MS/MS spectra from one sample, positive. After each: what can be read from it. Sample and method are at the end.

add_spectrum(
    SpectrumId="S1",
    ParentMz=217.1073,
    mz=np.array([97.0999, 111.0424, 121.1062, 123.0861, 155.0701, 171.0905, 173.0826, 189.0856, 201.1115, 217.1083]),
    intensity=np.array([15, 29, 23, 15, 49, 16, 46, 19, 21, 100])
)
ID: Tentative composition C10H17O5+. A better scan would help confirm this. RT 3.0 min.

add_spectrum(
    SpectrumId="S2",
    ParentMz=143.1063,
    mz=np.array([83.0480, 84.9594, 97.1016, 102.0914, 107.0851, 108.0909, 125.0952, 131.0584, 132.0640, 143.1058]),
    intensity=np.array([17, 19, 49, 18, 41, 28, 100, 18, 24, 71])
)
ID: Ion C8H15O2+, likely [M+H]+ of C8H14O2; structure open. RT 3.2 min.

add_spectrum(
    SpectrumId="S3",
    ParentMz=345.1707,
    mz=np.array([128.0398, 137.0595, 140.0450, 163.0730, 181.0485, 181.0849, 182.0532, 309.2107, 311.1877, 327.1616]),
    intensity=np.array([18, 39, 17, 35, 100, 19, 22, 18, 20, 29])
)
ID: Ion C20H25O5+, likely [M+H]+ of C20H24O5; structure open. Some main peaks are unassigned, so the spectrum may be mixed. RT 3.2 min.

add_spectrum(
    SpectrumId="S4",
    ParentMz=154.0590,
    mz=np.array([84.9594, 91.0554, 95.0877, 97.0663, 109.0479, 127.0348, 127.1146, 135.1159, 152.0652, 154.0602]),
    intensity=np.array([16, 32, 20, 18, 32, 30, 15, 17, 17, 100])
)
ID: No annotation. RT 3.1 min.

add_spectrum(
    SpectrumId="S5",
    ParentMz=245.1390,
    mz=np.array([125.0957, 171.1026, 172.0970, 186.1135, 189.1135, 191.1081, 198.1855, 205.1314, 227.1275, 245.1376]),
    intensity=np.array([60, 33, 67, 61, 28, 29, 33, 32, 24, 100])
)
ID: Composition C12H21O5+; not identified further. A better scan would help confirm this. Some main peaks are unassigned, so the spectrum may be mixed. RT 3.3 min.

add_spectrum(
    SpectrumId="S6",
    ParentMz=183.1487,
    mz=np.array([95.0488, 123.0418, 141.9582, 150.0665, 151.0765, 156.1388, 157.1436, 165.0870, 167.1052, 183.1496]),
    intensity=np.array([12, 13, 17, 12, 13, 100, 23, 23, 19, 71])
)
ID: Tentative composition C10H19N2O+. A better scan would help confirm this. RT 3.1 min.

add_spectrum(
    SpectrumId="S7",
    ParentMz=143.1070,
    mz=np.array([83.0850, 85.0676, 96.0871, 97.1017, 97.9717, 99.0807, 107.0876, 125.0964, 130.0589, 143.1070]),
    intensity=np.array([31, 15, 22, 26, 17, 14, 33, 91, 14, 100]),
    assignment=["C6H11+ loss of C2H4O2", "", "", "C7H13+ loss of CH2O2", "", "C6H11O+ loss of C2H4O", "", "C8H13O+ loss of H2O", "", "C8H15O2+ precursor"]
)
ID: Ion C8H15O2+, likely [M+H]+ of C8H14O2; structure open. A better scan would help confirm this. (p = 0.73). RT 3.1 min.
Structure candidates for C8H14O2 [M+H]+, most likely first: CCCC1CCCC(=O)O1 (16%); 3-propyloxan-2-one, CCCC1CCCOC1=O (9%); Cyclohexylacetic acid, O=C(O)CC1CCCCC1 (6%); gamma-Octanolactone, CCCCC1CCC(=O)O1 (4%); other (65%)

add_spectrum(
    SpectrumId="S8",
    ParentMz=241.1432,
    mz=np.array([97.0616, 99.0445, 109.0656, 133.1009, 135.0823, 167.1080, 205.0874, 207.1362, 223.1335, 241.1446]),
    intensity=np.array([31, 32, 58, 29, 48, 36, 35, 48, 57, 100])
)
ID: Tentative composition C13H21O4+. Some main peaks are unassigned, so the spectrum may be mixed. RT 3.1 min.

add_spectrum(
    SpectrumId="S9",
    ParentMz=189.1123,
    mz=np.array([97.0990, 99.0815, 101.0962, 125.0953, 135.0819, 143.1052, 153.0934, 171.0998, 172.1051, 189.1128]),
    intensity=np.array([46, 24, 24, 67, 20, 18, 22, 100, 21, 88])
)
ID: Composition C9H17O4+; not identified further. A better scan would help confirm this. RT 3.3 min.

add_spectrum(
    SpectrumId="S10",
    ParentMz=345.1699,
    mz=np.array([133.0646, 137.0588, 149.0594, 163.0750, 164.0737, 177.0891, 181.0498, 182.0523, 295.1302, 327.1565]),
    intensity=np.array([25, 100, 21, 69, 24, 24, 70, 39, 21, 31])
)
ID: Composition C20H25O5+; not identified further. RT 3.3 min.

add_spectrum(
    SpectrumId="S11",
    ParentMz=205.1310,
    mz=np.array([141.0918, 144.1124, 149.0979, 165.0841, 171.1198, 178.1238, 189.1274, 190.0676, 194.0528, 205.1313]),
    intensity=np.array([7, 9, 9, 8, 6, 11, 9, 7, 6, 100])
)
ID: Composition C10H18N2NaO+; not identified further. Another ion of the same compound would help confirm this. RT 3.2 min.

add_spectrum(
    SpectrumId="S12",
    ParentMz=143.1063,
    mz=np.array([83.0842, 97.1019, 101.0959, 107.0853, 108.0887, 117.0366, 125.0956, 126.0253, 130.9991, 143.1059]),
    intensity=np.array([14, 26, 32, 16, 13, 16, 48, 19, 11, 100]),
    assignment=["", "C7H13+ loss of CH2O2", "C6H13O+ loss of C2H2O", "C8H11+ loss of 2 H2O", "", "", "C8H13O+ loss of H2O", "", "", "C8H15O2+ precursor"]
)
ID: Ion C8H15O2+, likely [M+H]+ of C8H14O2; structure open. (p = 0.80). RT 3.2 min.
Structure candidates for C8H14O2 [M+H]+, most likely first: CCCC1CCCC(=O)O1 (18%); 5-tert-butyloxolan-2-one, CC(C)(C)C1CCC(=O)O1 (6%); 4,6-dimethyloxepan-2-one, CC1COC(=O)CC(C)C1 (5%); gamma-Octanolactone, CCCCC1CCC(=O)O1 (3%); other (68%)

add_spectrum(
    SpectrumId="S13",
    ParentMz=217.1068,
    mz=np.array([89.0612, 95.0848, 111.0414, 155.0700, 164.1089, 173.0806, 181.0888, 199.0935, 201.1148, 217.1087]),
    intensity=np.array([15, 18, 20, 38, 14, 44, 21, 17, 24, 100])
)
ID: Tentative composition C10H17O5+. RT 3.0 min.

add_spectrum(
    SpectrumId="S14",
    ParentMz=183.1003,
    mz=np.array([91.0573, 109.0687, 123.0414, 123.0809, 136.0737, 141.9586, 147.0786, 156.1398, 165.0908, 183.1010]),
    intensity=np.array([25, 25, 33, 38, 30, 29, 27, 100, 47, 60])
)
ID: Precursor loses 2 H2O to 147.0786. Low-mass fragments fit 123.0809 C8H11O+. RT 3.1 min.

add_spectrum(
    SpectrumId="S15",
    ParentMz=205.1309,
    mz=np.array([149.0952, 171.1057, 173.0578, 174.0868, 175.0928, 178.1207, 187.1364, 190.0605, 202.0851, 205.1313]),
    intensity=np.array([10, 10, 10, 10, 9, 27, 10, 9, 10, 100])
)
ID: Composition C10H18N2NaO+; not identified further. Another ion of the same compound would help confirm this. RT 3.2 min.

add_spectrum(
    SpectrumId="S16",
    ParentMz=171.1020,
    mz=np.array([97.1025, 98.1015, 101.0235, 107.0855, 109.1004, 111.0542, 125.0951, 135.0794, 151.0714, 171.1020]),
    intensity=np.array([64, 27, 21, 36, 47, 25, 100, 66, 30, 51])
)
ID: Ion C9H15O3+, likely [M+H]+ of C9H14O3; structure open. RT 3.3 min.

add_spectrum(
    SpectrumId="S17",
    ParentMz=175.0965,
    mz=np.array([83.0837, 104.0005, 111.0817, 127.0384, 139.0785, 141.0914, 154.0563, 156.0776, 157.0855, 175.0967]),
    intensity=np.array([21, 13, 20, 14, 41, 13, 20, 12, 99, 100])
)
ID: Ion C8H15O4+, likely [M+H]+ of C8H14O4; structure open. RT 3.0 min.

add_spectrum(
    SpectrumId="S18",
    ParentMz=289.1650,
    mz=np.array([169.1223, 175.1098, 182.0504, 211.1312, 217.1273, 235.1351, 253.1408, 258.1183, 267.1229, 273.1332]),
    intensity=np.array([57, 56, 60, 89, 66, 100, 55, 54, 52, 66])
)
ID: Tentative composition C14H25O6+. Some main peaks are unassigned, so the spectrum may be mixed. RT 3.3 min.

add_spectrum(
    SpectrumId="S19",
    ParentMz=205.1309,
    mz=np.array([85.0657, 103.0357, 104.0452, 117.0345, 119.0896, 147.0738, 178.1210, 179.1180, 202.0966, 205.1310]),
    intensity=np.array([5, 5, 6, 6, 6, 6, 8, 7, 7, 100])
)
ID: Tentative composition C10H18N2NaO+. Another ion of the same compound would help confirm this. RT 3.3 min.

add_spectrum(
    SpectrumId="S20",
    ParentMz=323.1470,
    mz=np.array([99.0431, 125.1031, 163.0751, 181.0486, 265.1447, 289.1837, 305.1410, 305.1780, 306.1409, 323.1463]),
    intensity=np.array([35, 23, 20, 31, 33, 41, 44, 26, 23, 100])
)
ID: Tentative composition C15H24NaO6+. The call may need more than this one scan. RT 3.2 min.

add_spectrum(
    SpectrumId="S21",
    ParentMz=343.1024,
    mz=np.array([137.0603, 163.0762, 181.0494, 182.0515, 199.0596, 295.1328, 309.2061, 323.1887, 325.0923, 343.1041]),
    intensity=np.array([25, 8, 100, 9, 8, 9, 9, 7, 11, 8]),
    assignment=["C8H9O2+", "C10H11O2+ loss of C5H8O7", "C9H9O4+ loss of C6H10O5", "", "C9H11O5+ loss of C6H8O4", "", "", "", "C15H17O8+ loss of H2O", "C15H19O9+ precursor"]
)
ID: Tentative composition C15H19O9+. (p = 0.74). RT 3.2 min.

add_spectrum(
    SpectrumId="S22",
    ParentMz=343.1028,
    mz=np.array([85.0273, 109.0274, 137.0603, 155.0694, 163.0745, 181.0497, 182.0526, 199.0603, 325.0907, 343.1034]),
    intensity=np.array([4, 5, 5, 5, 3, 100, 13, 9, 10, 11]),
    assignment=["", "C6H5O2+", "C8H9O2+", "C8H11O3+ loss of C7H8O6", "", "C9H9O4+ loss of C6H10O5", "", "C9H11O5+ loss of C6H8O4", "C15H17O8+ loss of H2O", "C15H19O9+ precursor"]
)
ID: [M+H-H2O]+ of C15H20O10; a weak lead is COc1cc(C(=O)OCC2OC(O)C(O)C(O)C2O)cc(OC)c1O or something close to it. (p = 0.55). RT 3.3 min.
Structure candidates for C15H20O10 [M+H-H2O]+, most likely first: COc1cc(C(=O)OCC2OC(O)C(O)C(O)C2O)cc(OC)c1O (55%); Benzoic acid + 1O, 2MeO, O-Hex, COc1cc(C(=O)OC2OC(CO)C(O)C(O)C2O)cc(OC)c1O (5%); other (40%)

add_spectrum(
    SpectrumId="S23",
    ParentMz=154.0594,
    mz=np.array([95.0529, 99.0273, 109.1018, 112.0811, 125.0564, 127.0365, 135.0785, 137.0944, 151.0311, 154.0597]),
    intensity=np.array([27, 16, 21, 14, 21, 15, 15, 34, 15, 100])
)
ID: Not annotated. RT 3.2 min.

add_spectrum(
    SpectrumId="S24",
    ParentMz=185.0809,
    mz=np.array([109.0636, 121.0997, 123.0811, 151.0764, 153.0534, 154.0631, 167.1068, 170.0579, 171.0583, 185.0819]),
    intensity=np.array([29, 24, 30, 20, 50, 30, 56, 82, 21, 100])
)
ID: Composition C9H13O4+; not identified further. A better scan would help confirm this. RT 3.1 min.

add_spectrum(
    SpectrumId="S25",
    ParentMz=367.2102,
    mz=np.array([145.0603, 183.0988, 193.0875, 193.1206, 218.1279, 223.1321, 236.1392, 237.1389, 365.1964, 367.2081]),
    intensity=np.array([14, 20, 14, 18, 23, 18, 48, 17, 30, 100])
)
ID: Tentative composition C18H32NaO6+. The call may need more than this one scan. RT 3.2 min.

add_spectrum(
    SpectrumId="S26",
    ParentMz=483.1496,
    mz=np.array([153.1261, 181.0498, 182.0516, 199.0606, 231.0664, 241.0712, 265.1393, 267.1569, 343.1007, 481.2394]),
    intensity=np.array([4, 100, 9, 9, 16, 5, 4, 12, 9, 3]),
    assignment=["", "C9H9O4+", "", "C9H11O5+", "C13H11O4+", "C11H13O6+", "", "", "C15H19O9+ loss of C7H8O3", ""]
)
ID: [M+H]+ of C22H26O12; a weak lead is 4-Hydroxy-2-methoxyphenol 1-O-(6-O-syringoyl)glucoside, COc1cc(O)ccc1OC1OC(COC(=O)c2cc(OC)c(O)c(OC)c2)C(O)C(O)C1O or something close to it. (p = 0.50). RT 3.3 min.
Structure candidates for C22H26O12 [M+H]+, most likely first: 4-Hydroxy-2-methoxyphenol 1-O-(6-O-syringoyl)glucoside, COc1cc(O)ccc1OC1OC(COC(=O)c2cc(OC)c(O)c(OC)c2)C(O)C(O)C1O (20%); COc1cc(OC2OC(COC(=O)c3cc(OC)c(O)c(OC)c3)C(O)C(O)C2O)ccc1O (11%); other (69%)

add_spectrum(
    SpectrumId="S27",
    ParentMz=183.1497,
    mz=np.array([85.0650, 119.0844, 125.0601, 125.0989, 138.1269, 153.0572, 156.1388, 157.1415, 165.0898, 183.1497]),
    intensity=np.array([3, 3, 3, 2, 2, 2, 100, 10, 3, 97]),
    assignment=["", "", "", "", "", "", "C9H18NO+ loss of HCN", "", "", "C10H19N2O+ precursor"]
)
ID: Ion C10H19N2O+, likely [M+H]+ of C10H18N2O; structure open. A better scan would help confirm this. (p = 0.83). RT 3.3 min.

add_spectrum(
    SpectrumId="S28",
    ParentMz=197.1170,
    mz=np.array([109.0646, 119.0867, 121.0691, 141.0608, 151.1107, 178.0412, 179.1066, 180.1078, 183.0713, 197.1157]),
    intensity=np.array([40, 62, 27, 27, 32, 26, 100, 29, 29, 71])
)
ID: Composition C11H17O3+; not identified further. Some main peaks are unassigned, so the spectrum may be mixed. RT 3.1 min.

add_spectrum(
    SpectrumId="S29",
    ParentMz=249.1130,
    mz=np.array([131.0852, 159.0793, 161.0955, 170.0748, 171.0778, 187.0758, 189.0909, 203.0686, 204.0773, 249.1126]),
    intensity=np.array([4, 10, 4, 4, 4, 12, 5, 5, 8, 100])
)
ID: Composition C14H17O4+; not identified further. A better scan would help confirm this. RT 3.1 min.

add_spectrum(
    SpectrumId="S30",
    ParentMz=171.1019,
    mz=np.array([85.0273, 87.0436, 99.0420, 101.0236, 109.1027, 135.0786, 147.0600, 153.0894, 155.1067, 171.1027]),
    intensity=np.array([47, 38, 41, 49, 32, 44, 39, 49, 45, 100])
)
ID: Composition C9H15O3+; not identified further. A better scan would help confirm this. Some main peaks are unassigned, so the spectrum may be mixed. RT 3.0 min.

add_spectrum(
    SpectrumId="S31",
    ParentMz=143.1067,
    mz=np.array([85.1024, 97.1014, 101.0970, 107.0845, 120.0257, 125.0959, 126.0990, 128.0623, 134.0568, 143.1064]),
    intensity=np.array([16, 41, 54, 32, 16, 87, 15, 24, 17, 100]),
    assignment=["", "C7H13+ loss of CH2O2", "C6H13O+ loss of C2H2O", "C8H11+ loss of 2 H2O", "", "C8H13O+ loss of H2O", "", "", "", "C8H15O2+ precursor"]
)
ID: Ion C8H15O2+, likely [M+H]+ of C8H14O2; structure open. Likely class: Lactones. (p = 0.84). RT 3.2 min.
Structure candidates for C8H14O2 [M+H]+, most likely first: CCCC1CCCC(=O)O1 (17%); 5-tert-butyloxolan-2-one, CC(C)(C)C1CCC(=O)O1 (8%); 4,6-dimethyloxepan-2-one, CC1COC(=O)CC(C)C1 (6%); other (69%)

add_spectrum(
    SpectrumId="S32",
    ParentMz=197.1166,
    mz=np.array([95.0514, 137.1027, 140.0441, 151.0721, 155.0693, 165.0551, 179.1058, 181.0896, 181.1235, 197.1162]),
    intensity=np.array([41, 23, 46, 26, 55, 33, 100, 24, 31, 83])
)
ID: Tentative composition C11H17O3+. Some main peaks are unassigned, so the spectrum may be mixed. RT 3.3 min.

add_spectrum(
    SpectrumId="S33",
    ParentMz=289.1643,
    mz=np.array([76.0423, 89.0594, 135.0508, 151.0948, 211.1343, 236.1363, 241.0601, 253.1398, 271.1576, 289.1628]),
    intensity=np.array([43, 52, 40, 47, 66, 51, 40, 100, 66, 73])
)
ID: Tentative composition C14H25O6+. A better scan would help confirm this. Some main peaks are unassigned, so the spectrum may be mixed. RT 3.2 min.

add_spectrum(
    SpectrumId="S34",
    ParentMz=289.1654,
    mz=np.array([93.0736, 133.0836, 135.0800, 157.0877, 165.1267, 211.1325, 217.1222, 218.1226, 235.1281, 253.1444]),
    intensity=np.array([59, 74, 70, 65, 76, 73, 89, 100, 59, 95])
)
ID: Tentative composition C14H25O6+. A better scan would help confirm this. Some main peaks are unassigned, so the spectrum may be mixed. RT 3.2 min.

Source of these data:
Listed for the study as a whole: Homo sapiens, environmental samples
MS platform: maXis
Preparation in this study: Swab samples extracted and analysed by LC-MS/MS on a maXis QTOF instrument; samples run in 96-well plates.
Material: house wall surface
Data set: Amazon skin and environmental samples
